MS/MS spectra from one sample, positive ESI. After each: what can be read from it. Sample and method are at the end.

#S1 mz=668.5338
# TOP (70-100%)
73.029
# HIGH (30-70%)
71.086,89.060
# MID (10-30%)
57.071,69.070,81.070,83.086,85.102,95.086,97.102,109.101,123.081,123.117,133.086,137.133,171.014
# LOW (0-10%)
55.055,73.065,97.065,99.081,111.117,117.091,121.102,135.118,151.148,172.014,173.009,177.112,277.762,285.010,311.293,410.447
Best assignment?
Small ions: 151.148 C11H19+, 137.133 C10H17+, 133.086 C6H13O3+, 123.117 C9H15+, 123.081 C8H11O+, 121.102 C9H13+, 117.091 C6H13O2+, 111.117 C8H15+, 109.101 C8H13+, 99.081 C6H11O+, 97.102 C7H13+, 97.065 C6H9O+, 95.086 C7H11+, 89.060 C4H9O2+, 85.102 C6H13+, 83.086 C6H11+, 81.070 C6H9+, 73.065 C4H9O+, 73.029 C3H5O2+, 71.086 C5H11+, 69.070 C5H9+, 55.055 C4H7+. Often a marker: 133.086 (polyethylene glycol unit), 89.060 (polyethylene glycol unit); isomers are possible. Observed at 7.5 min.

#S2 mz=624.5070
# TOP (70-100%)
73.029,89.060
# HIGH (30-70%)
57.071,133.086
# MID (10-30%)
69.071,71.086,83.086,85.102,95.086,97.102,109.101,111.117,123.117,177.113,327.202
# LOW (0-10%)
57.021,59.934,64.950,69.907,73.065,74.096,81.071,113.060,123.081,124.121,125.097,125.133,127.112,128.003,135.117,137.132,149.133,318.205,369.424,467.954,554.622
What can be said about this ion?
Small ions: 149.133 C11H17+, 137.132 C10H17+, 135.117 C10H15+, 133.086 C6H13O3+, 127.112 C8H15O+, 125.133 C9H17+, 125.097 C8H13O+, 123.117 C9H15+, 123.081 C8H11O+, 113.060 C6H9O2+, 111.117 C8H15+, 109.101 C8H13+, 97.102 C7H13+, 95.086 C7H11+, 89.060 C4H9O2+, 85.102 C6H13+, 83.086 C6H11+, 73.065 C4H9O+, 73.029 C3H5O2+, 71.086 C5H11+, 69.071 C5H9+. Often a marker: 133.086 (polyethylene glycol unit), 89.060 (polyethylene glycol unit); isomers are possible. Observed at 7.5 min.

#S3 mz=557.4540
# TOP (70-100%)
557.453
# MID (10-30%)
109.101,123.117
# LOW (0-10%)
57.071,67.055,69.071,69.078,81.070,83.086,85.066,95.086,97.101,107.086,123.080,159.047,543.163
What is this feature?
Candidate ion formulas, none certain: C36H61O4+ (76% of fragment height). Small ions: 123.117 C9H15+, 109.101 C8H13+, 107.086 C8H11+, 97.101 C7H13+, 95.086 C7H11+, 85.066 C5H9O+, 83.086 C6H11+, 81.070 C6H9+, 69.071 C5H9+, 67.055 C5H7+. Observed at 7.5 min.

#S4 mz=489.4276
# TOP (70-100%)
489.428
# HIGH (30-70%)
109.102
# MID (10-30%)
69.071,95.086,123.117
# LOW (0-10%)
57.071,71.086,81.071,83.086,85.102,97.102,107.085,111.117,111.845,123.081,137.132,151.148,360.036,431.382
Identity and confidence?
Best ion formula, uncertain: C30H58NaO3+. This ion alone may not settle the call. Confidence 0.69. Observed at 7.5 min.
Assigned peaks: 489.428 C30H58NaO3+ (precursor); 151.148 C11H19+; 137.132 C10H17+; 123.117 C9H15+; 123.081 C8H11O+; 111.117 C8H15+; 109.102 C8H13+; 107.085 C8H11+; 97.102 C7H13+; 95.086 C7H11+; 85.102 C6H13+; 83.086 C6H11+; 81.071 C6H9+; 71.086 C5H11+; 69.071 C5H9+; 57.071 C4H9+

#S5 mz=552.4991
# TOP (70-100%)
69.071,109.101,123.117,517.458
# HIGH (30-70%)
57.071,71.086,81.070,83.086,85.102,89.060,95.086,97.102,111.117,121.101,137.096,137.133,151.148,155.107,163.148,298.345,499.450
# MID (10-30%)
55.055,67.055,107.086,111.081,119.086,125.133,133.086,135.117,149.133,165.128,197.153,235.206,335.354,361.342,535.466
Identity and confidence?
Best ion formula, uncertain: C34H66NO4+. Confidence 0.65. Observed at 7.5 min.
Assigned peaks: 499.450 C34H59O2+ (loss of 2 H2O + NH3); 235.206 C16H27O+; 197.153 C12H21O2+; 165.128 C11H17O+; 163.148 C12H19+; 155.107 C9H15O2+; 151.148 C11H19+; 149.133 C11H17+; 137.133 C10H17+; 137.096 C9H13O+; 135.117 C10H15+; 125.133 C9H17+; 123.117 C9H15+; 121.101 C9H13+; 119.086 C9H11+; 111.117 C8H15+; 111.081 C7H11O+; 109.101 C8H13+; 107.086 C8H11+; 97.102 C7H13+; 95.086 C7H11+; 85.102 C6H13+; 83.086 C6H11+; 81.070 C6H9+; 71.086 C5H11+; 69.071 C5H9+; 67.055 C5H7+; 57.071 C4H9+; 55.055 C4H7+

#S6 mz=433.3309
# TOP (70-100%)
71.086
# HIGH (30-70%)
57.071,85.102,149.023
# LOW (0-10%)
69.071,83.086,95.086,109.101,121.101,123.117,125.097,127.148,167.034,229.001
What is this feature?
Ion C27H45O4+, likely [M+H]+ of C27H44O4; structure open. Likely class: Benzene and substituted derivatives. Confidence 0.90. Observed at 7.5 min.
Ranked candidates for C27H44O4 [M+H]+: 0.14 CC(C)CCCCCCCOC(=O)c1ccccc1C(=O)OCCCCCCC(C)C; 0.09 2-O-decyl 1-O-nonyl benzene-1,2-dicarboxylate, CCCCCCCCCCOC(=O)c1ccccc1C(=O)OCCCCCCCCC; 0.77 not listed
Assigned peaks: 167.034 C8H7O4+; 149.023 C8H5O3+; 123.117 C9H15+; 109.101 C8H13+; 95.086 C7H11+; 85.102 C6H13+; 83.086 C6H11+; 71.086 C5H11+; 69.071 C5H9+; 57.071 C4H9+

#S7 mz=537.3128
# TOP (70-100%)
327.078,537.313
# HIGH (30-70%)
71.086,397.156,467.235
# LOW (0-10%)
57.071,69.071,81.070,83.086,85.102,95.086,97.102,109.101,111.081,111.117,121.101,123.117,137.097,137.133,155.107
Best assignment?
Ion C33H46O4P+, likely [M+H]+ of C33H45O4P; structure open. Confidence 0.75. Observed at 7.6 min.
Ranked candidates for C33H45O4P [M+H]+: 0.49 tris[4-(2-methylbutan-2-yl)phenyl] phosphate, CCC(C)(C)c1ccc(OP(=O)(Oc2ccc(C(C)(C)CC)cc2)Oc2ccc(C(C)(C)CC)cc2)cc1; 0.05 tris[2-(2-methylbutan-2-yl)phenyl] phosphate, CCC(C)(C)c1ccccc1OP(=O)(Oc1ccccc1C(C)(C)CC)Oc1ccccc1C(C)(C)CC; 0.46 not listed
Assigned peaks: 537.313 C33H46O4P+ (precursor); 467.235 C28H36O4P+ (loss of C5H10); 397.156 C23H26O4P+ (loss of C10H20); 327.078 C18H16O4P+; 123.117 C9H15+; 109.101 C8H13+; 97.102 C7H13+; 95.086 C7H11+; 71.086 C5H11+; 69.071 C5H9+

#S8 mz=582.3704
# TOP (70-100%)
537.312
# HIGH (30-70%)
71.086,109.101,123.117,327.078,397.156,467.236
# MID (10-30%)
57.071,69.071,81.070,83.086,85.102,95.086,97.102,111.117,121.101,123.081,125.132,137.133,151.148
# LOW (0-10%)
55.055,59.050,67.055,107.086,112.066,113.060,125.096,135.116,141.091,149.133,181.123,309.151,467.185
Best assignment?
Candidate ion formulas, none certain: C35H53NO4P+ (100% of fragment height). Small ions: 151.148 C11H19+, 149.133 C11H17+, 141.091 C8H13O2+, 137.133 C10H17+, 125.132 C9H17+, 125.096 C8H13O+, 123.117 C9H15+, 123.081 C8H11O+, 121.101 C9H13+, 113.060 C6H9O2+, 111.117 C8H15+, 109.101 C8H13+, 107.086 C8H11+, 97.102 C7H13+, 95.086 C7H11+, 85.102 C6H13+, 83.086 C6H11+, 81.070 C6H9+, 71.086 C5H11+, 69.071 C5H9+, 57.071 C4H9+. Observed at 7.6 min.

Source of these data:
Mass spectrometer: Q Exactive
Method: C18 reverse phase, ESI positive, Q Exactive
Run type: blank
Data set: Pilot Anti-inflammatory Diet in Rheumatoid Arthritis Patients with Active Disease
